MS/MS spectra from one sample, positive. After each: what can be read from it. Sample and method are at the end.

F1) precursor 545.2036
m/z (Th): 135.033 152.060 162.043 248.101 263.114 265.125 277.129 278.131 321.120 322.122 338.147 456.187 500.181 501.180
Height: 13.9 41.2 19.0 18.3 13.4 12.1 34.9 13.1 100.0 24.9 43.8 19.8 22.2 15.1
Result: Losses from the precursor: CH3NO to 500.181. No confident formula. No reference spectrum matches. Elutes at 3.4 min.

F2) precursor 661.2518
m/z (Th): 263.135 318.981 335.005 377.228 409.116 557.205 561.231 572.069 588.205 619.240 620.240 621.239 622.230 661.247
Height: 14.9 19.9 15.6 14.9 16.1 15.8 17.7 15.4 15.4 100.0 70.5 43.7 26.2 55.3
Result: Losses from the precursor: C2H2O to 619.240. No confident formula. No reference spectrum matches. Elutes at 5.0 min.

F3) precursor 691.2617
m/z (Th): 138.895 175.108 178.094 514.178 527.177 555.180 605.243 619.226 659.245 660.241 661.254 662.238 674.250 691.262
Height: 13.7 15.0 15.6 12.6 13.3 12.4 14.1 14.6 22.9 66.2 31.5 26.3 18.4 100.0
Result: Losses from the precursor: CH2O to 661.254. Formula candidates: C38H40N2NaO9+ 0.60. If right, neutral C38H40N2O9, [M+Na]+. Assuming C38H40N2NaO9+: fragment formulas: 662.238 C37H37NNaO9+, 661.254 C37H38N2NaO8+, 619.226 C36H36NaO8+. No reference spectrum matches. Elutes at 5.0 min.

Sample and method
Species: Porites
Instrument: maXis
Study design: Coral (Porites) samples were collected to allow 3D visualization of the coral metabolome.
Material: coral tissue
Dataset: 3D Coral Metabolomics
